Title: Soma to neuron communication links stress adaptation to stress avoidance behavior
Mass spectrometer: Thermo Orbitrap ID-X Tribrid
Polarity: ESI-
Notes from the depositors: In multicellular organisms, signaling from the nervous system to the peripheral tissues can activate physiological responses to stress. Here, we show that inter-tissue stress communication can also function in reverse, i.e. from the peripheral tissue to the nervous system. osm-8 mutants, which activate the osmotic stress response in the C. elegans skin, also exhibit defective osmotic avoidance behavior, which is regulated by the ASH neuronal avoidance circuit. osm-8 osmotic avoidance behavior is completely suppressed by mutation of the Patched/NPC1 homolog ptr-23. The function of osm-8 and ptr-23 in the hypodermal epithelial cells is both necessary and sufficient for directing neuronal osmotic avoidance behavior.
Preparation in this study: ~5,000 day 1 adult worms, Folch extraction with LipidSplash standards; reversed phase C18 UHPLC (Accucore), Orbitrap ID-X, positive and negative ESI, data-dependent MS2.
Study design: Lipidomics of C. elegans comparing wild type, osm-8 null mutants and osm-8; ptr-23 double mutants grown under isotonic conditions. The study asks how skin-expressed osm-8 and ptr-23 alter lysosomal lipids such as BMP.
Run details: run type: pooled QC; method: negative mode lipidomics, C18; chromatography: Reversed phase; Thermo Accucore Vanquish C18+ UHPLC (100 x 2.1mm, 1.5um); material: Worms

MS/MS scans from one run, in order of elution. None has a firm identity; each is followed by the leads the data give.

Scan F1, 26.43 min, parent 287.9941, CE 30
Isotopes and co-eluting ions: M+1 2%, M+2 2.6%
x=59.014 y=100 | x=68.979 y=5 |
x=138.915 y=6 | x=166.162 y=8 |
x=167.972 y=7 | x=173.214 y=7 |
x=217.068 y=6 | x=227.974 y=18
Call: Tentative composition C11H5F3NO3S-. May be an in-source fragment.
Assigned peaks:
59.014 C2H3O2-

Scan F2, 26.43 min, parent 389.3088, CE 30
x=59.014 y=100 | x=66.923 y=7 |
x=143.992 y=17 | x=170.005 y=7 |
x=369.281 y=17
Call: Candidate ion formulas, none certain: C22H45O3S- 0.25. The spectrum may be mixed.

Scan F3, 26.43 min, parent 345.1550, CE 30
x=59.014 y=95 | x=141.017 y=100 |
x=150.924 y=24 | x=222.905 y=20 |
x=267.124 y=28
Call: Tentative composition C16H25O8-. Some main peaks are unassigned, so the spectrum may be mixed. The spectrum may be mixed.

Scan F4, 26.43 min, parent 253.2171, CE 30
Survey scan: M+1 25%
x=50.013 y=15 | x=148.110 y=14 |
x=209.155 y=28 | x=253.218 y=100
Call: Likely formula C16H30O2 ([M-H]-, ion C16H29O2-).

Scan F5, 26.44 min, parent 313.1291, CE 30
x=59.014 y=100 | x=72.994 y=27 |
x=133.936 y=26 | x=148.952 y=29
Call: Tentative composition C15H21O7-. The spectrum may be mixed.
Assigned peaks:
72.994 C2HO3-
59.014 C2H3O2-

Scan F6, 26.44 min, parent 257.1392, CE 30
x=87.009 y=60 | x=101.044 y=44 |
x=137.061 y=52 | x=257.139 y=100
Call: Tentative composition C13H21O5-. The spectrum may be mixed.
Assigned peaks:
257.139 precursor
137.061 C8H9O2-
87.009 C3H3O3-

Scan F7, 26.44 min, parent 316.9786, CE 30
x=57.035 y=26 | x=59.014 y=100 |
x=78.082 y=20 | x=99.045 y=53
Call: Probably not a sample metabolite as such: salt cluster ion, C2H11O9Na6-. A better scan would help confirm this. The spectrum may be mixed.

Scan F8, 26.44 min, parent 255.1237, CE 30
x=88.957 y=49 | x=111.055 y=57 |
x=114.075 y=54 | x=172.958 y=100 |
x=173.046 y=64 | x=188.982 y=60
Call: Tentative composition C13H19O5-. A better scan would help confirm this. The spectrum may be mixed.

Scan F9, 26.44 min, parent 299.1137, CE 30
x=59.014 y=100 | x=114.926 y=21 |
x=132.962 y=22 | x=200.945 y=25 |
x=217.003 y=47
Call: Tentative composition C14H19O7-. This ion alone may not settle the call. The spectrum may be mixed.

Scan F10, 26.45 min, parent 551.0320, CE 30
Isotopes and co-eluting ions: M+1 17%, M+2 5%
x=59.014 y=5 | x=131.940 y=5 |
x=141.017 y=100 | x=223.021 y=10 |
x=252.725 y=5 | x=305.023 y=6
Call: Probably not a sample metabolite as such: salt cluster ion, C14H21O14Na6-.

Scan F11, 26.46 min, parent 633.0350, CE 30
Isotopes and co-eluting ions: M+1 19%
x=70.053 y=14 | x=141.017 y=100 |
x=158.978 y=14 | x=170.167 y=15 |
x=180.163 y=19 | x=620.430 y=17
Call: Probably not a sample metabolite as such: salt cluster ion, C16H24O16Na7-. A better scan would help confirm this.

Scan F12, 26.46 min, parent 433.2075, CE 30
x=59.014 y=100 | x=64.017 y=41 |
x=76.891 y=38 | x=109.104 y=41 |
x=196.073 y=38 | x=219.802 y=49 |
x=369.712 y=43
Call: Tentative composition C20H33O10-. A better scan would help confirm this. The spectrum may be mixed.
Assigned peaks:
196.073 C10H12O4-•
59.014 C2H3O2-

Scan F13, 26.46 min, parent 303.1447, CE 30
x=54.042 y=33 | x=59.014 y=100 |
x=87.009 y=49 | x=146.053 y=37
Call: Tentative composition C14H23O7-. The spectrum may be mixed.
Assigned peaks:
87.009 C3H3O3-
59.014 C2H3O2-

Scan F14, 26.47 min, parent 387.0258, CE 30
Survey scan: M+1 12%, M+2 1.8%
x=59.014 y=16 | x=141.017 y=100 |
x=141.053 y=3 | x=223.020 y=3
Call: Probably not a sample metabolite as such: salt cluster ion, C10H15O10Na4-.

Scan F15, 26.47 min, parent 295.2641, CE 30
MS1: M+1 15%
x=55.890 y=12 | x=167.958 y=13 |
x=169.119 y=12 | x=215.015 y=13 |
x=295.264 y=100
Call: Tentative composition C19H35O2-. A better scan would help confirm this.

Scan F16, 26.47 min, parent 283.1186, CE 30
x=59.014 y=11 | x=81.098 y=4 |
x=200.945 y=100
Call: Tentative composition C14H19O6-. This ion alone may not settle the call. The spectrum may be mixed.

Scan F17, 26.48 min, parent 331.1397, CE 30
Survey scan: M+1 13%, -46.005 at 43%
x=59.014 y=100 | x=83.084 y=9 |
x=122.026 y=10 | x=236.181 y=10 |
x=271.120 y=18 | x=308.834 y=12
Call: Tentative composition C15H23O8-.
Assigned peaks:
59.014 C2H3O2-

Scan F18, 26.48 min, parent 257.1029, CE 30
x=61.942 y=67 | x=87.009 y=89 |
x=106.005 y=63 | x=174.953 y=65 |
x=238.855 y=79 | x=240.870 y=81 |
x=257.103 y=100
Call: The ion is C12H17O6-. A better scan would help confirm this. The spectrum may be mixed.

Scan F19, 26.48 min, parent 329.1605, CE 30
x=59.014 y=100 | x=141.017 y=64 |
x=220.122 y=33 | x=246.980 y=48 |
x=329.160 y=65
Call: The ion is C16H25O7-. A better scan would help confirm this. The spectrum may be mixed.
